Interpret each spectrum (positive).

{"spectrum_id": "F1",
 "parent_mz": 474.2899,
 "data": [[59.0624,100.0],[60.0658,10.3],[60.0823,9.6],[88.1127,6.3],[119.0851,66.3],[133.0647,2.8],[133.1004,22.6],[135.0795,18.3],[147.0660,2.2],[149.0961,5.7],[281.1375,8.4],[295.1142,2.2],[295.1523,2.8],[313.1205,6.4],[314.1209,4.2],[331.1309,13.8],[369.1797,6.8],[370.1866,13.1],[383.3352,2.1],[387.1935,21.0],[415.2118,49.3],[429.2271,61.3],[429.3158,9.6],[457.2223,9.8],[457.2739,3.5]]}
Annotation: Low-mass fragments fit 149.0961 C10H13O+, 133.1004 C10H13+, 119.0851 C9H11+, 88.1127 C5H14N+. Formula: undetermined. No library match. Elutes at 49 s.

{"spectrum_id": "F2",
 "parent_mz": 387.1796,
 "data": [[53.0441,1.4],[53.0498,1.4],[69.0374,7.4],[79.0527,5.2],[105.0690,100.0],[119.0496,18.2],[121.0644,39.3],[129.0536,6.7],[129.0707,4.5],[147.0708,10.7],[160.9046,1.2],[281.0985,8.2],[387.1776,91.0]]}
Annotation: Main product ions: 121.0644 C8H9O+, 105.0690 C8H9+. [M+H]+ of C22H26O6; best candidate, uncertain: Cc1ccc(C2OC3COC(c4ccc(C)cc4)OC3C(C(O)CO)O2)cc1. Confidence 0.60. Elutes at 29 s.
Candidates for C22H26O6 [M+H]+, with the chance of each: 0.60 Cc1ccc(C2OC3COC(c4ccc(C)cc4)OC3C(C(O)CO)O2)cc1 | 0.05 Cc1ccc(COC2OC3COC(c4ccc(C)cc4)OC3C(O)C2O)cc1 | 0.35 something else

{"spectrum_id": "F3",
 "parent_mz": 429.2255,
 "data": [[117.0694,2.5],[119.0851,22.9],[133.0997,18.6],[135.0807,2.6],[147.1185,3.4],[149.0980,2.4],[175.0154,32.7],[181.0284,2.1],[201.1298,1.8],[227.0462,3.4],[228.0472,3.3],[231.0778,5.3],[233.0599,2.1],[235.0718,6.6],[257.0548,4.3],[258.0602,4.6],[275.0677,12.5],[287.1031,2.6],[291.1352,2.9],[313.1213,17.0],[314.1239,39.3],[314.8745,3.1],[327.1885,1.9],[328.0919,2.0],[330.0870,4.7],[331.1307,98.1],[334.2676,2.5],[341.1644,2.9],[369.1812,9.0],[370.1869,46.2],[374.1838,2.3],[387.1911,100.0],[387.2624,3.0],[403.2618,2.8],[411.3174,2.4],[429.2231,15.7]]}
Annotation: Tentative composition C25H33O6+. A better scan would help confirm this. Much of the strong signal is not assigned to this ion. Elutes at 48 s.

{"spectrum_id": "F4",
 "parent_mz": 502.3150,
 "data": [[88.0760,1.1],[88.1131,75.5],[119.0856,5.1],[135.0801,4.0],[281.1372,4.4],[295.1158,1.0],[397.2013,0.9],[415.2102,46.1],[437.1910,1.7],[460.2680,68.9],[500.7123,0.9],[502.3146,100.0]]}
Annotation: Losses from the precursor: C3H6 to 460.2680. Low-mass fragments fit 119.0856 C9H11+. Formula: undetermined. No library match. Elutes at 36 s.

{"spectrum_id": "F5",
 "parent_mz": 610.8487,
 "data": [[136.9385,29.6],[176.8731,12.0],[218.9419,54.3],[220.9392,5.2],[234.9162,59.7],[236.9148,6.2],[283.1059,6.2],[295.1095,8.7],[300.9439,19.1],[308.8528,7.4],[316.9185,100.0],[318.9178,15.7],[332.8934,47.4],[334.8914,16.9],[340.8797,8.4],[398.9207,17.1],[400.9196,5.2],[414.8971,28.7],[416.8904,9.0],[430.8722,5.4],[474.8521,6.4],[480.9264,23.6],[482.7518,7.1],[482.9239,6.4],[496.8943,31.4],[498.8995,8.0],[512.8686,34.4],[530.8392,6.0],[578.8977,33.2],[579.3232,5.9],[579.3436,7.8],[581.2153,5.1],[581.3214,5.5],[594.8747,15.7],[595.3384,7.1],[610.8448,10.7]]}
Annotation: Reads as inorganic or metal-containing ion. A better scan would help confirm this. Confidence 0.77. Elutes at 28 s.

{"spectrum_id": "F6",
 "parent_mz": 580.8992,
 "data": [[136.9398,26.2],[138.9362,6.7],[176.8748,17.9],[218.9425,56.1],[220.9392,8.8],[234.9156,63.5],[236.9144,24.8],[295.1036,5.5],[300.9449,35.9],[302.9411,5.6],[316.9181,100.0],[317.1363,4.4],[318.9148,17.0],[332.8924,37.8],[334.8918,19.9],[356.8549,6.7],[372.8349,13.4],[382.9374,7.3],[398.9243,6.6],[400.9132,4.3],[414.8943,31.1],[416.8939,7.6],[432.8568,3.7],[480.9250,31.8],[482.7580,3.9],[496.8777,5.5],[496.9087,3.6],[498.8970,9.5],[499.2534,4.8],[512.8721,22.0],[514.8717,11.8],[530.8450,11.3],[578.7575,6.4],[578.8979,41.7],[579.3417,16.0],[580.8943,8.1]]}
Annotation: Reads as inorganic or metal-containing ion. Confidence 0.80. Elutes at 28 s.

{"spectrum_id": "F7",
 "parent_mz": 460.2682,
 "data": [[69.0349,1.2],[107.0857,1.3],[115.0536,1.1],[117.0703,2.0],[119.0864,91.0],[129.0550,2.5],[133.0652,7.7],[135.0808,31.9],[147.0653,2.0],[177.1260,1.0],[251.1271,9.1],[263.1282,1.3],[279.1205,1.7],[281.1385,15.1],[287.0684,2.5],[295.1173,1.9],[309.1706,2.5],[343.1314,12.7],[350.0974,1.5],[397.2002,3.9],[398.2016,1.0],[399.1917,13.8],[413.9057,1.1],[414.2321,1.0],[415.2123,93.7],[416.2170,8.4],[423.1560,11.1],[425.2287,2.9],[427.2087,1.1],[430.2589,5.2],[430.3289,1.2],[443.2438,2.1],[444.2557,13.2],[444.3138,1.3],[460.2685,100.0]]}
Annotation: Assigned ions: 415.2123 C24H31O6+, 281.1385 C15H21O5+, 251.1271 C14H19O4+, 135.0808 C9H11O+. Tentative composition C26H38NO6+. Elutes at 56 s.

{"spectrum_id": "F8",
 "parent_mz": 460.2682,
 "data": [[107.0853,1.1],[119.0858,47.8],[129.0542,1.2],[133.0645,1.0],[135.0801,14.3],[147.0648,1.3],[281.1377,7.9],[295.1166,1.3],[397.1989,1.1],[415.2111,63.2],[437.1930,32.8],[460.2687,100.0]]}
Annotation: Losses from the precursor: C2H7N to 415.2111. Fragments: 415.2111 C24H31O6+, 119.0858 C9H11+. Tentative composition C26H38NO6+. Confidence 0.59. Elutes at 35 s.

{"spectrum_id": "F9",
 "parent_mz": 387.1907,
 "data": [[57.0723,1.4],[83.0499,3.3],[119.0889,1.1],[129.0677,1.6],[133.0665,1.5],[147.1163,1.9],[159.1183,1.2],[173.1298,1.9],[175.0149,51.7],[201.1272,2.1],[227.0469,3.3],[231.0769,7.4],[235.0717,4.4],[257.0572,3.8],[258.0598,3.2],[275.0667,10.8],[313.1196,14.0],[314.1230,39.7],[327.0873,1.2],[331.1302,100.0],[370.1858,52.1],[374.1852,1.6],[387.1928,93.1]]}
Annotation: Tentative composition C21H27N2O5+. Another ion of the same compound would help confirm this. Elutes at 47 s.

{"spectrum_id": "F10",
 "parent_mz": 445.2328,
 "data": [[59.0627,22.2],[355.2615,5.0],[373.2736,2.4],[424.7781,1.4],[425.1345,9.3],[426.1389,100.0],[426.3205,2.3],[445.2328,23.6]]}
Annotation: Ion formula C24H33N2O6+; adduct and structure open. Another ion of the same compound would help confirm this. Much of the strong signal is not assigned to this ion. Elutes at 31 s.

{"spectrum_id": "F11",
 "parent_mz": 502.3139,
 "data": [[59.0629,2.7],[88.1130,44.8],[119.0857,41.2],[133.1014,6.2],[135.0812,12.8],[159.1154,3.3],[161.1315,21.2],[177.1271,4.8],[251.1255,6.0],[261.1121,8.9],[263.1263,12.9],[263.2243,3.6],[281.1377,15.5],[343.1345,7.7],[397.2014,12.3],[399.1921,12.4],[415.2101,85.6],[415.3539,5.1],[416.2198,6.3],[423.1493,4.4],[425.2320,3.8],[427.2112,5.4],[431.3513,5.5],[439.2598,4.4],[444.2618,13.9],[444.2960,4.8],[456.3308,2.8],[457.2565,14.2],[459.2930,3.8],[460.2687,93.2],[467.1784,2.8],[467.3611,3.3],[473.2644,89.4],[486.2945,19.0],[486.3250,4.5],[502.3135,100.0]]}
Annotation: Losses from the precursor: C3H6 to 460.2687, C2H7N to 457.2565. Peaks explained: 460.2687 C26H38NO6+, 457.2565 C27H37O6+, 415.2101 C24H31O6+, 281.1377 C15H21O5+, 161.1315 C12H17+, 119.0857 C9H11+. Tentative composition C29H44NO6+. Confidence 0.54. Elutes at 57 s.

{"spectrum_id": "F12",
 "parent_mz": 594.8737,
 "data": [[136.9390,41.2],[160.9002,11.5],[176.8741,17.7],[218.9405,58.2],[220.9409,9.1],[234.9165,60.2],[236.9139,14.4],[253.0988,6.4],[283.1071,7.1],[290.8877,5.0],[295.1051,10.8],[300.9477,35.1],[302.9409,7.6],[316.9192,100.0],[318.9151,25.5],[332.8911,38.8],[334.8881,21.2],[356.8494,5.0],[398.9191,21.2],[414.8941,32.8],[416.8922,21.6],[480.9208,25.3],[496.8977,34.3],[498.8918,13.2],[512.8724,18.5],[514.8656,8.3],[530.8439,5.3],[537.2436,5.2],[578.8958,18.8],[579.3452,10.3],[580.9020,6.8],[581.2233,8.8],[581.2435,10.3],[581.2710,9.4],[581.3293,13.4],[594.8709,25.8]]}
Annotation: Reads as inorganic or metal-containing ion. Confidence 0.80. Elutes at 28 s.

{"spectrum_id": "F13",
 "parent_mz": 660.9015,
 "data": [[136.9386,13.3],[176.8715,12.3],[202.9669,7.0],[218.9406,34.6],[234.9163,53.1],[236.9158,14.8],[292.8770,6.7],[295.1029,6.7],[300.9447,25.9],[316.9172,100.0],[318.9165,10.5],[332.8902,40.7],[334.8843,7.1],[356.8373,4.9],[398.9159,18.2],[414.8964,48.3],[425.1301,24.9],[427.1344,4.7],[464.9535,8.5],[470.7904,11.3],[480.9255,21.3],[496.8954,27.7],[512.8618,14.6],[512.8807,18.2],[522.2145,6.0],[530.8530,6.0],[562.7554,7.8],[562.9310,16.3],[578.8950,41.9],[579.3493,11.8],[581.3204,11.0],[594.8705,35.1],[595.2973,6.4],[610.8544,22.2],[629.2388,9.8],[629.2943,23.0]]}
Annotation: Reads as inorganic or metal-containing ion. Confidence 0.80. Elutes at 28 s.

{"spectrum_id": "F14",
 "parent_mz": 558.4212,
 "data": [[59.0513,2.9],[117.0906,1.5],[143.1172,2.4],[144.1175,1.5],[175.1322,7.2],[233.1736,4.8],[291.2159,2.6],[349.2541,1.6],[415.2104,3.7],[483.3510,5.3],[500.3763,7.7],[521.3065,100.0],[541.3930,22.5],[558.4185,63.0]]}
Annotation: Losses from the precursor: NH3 to 541.3930. Tentative composition C27H60NO10+. A better scan would help confirm this. Much of the strong signal is not assigned to this ion. Elutes at 34 s.

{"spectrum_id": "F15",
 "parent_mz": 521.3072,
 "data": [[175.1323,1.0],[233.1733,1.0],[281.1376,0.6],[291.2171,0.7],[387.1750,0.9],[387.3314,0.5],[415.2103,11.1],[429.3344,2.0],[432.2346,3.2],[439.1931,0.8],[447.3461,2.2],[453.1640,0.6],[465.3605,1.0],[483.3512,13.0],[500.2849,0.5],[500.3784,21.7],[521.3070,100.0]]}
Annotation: Tentative composition C24H50KO9+. Another ion of the same compound would help confirm this. Elutes at 33 s.

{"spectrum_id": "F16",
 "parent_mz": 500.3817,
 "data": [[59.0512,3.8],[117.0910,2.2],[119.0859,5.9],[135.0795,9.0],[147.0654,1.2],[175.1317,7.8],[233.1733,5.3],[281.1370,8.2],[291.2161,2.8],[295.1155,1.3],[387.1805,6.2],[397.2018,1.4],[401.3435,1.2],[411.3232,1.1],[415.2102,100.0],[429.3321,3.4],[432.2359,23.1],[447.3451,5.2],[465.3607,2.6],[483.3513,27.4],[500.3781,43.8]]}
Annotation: Tentative composition C24H54NO9+. A better scan would help confirm this. Much of the strong signal is not assigned to this ion. Elutes at 33 s.

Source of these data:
Source: Homo sapiens
Material: plasma
Data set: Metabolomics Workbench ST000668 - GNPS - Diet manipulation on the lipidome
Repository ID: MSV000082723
